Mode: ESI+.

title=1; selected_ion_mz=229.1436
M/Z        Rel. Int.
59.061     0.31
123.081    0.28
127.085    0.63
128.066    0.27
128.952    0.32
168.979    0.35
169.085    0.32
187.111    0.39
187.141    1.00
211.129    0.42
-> Tentative composition C12H21O4+. Retention time: 0.1 min.

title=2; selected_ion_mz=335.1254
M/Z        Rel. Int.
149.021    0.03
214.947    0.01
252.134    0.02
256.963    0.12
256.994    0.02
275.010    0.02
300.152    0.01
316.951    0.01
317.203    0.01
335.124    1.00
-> Tentative composition C19H20NaO4+. Retention time: 0.1 min.

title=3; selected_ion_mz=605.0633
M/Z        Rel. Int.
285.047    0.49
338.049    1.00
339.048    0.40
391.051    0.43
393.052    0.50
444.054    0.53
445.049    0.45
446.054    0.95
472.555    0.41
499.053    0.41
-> Reads as inorganic or metal-containing ion. This scan alone may not settle the call. Retention time: 0.4 min.

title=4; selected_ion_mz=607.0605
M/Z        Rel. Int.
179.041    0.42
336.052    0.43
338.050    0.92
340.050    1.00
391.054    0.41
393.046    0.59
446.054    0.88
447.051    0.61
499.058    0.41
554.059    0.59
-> Reads as inorganic or metal-containing ion. This scan alone may not settle the call. Retention time: 0.4 min.

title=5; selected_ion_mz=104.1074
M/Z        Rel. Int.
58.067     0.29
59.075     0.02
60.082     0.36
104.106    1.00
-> Ion formula C5H14NO+; adduct and structure open. This scan alone may not settle the call. Retention time: 0.4 min.

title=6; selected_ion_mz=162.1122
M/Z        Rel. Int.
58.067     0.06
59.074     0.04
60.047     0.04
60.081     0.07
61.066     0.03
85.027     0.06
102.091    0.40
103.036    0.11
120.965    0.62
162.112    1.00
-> Ion formula C7H16NO3+; adduct and structure open. Retention time: 0.4 min.

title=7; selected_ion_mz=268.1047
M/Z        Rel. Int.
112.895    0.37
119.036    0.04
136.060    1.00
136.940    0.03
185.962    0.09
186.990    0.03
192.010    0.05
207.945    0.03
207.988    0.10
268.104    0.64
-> Likely Adenosine, Nc1ncnc2c1ncn2C1OC(CO)C(O)C1O (C10H13N5O4, [M+H]+). Likely class: Purine nucleosides. Retention time: 0.4 min.
Possible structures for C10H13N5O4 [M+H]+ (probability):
  Adenosine, Nc1ncnc2c1ncn2C1OC(CO)C(O)C1O: 0.74
  something else: 0.26
Peak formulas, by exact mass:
  m/z 136.060 C4H10NO4+
  m/z 268.104 C10H14N5O4+ (precursor)

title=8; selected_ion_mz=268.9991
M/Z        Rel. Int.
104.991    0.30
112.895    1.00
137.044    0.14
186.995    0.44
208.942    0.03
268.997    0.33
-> Probably not a sample metabolite as such: salt cluster ion, C6H9O6Na4+. Retention time: 0.4 min.

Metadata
Organism: Mus musculus
Time: 24 weeks of age
Material: sciatic nerve
Treatment: high-fat diet plus streptozotocin
Strain: C57BL/6
Data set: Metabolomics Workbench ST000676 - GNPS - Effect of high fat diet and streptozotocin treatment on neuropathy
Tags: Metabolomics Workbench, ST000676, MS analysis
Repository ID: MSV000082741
